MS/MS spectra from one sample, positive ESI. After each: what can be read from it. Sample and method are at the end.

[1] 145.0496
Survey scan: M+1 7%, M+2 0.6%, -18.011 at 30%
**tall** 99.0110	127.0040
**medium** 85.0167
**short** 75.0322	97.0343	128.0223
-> Ion formula probably C6H9O4+. A better scan would help confirm this. Much of the strong signal is not assigned to this ion. Eluted at 682 s. CE 35.

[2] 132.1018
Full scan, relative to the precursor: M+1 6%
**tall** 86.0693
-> Ion formula C6H14NO2+; adduct and structure open. Much of the strong signal is not assigned to this ion. Eluted at 687 s. CE 35.

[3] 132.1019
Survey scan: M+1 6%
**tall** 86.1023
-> Ion formula probably C6H14NO2+. A better scan would help confirm this. Much of the strong signal is not assigned to this ion. Eluted at 689 s. CE 35.

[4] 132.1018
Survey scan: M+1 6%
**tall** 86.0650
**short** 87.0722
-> Ion formula C6H14NO2+; adduct and structure open. Much of the strong signal is not assigned to this ion. Eluted at 693 s. CE 35.

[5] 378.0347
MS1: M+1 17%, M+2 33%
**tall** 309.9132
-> Likely inorganic or metal-containing ion. A better scan would help confirm this. Eluted at 694 s. CE 35.

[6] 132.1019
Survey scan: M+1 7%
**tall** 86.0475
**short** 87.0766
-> Ion formula probably C6H14NO2+. Much of the strong signal is not assigned to this ion. Eluted at 695 s. CE 35.

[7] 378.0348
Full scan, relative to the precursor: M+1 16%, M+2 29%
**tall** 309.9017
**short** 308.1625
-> Likely inorganic or metal-containing ion. A better scan would help confirm this. Eluted at 695 s. CE 35.

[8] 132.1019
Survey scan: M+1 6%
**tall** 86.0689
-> Ion formula probably C6H14NO2+. Much of the strong signal is not assigned to this ion. Eluted at 697 s. CE 35.

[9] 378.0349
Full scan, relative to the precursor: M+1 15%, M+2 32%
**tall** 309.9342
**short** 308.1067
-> Likely inorganic or metal-containing ion. A better scan would help confirm this. Eluted at 697 s. CE 35.

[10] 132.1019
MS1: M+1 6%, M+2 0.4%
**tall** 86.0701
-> Ion formula C6H14NO2+; adduct and structure open. Much of the strong signal is not assigned to this ion. Eluted at 698 s. CE 35.

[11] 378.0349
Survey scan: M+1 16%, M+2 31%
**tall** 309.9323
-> Likely inorganic or metal-containing ion. A better scan would help confirm this. Eluted at 699 s. CE 35.

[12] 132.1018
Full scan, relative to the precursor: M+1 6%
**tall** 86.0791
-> Ion formula C6H14NO2+; adduct and structure open. A better scan would help confirm this. Much of the strong signal is not assigned to this ion. Eluted at 700 s. CE 35.

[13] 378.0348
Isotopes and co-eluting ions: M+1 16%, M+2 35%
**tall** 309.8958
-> Likely inorganic or metal-containing ion. A better scan would help confirm this. Eluted at 701 s. CE 35.

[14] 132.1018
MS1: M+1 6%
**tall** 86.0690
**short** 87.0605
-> Ion formula C6H14NO2+; adduct and structure open. Much of the strong signal is not assigned to this ion. Eluted at 701 s. CE 35.

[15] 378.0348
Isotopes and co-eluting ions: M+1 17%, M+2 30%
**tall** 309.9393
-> Likely inorganic or metal-containing ion. A better scan would help confirm this. Eluted at 702 s. CE 35.

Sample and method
Listed for the study as a whole: Jatropha curcas, blank sample
Mass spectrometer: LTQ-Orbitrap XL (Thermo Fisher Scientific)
Sample: tissue: fruit; dev stage: stage 2; isolate: KDRI2022_SE15_JC0002; organism: Jatropha curcas
Project: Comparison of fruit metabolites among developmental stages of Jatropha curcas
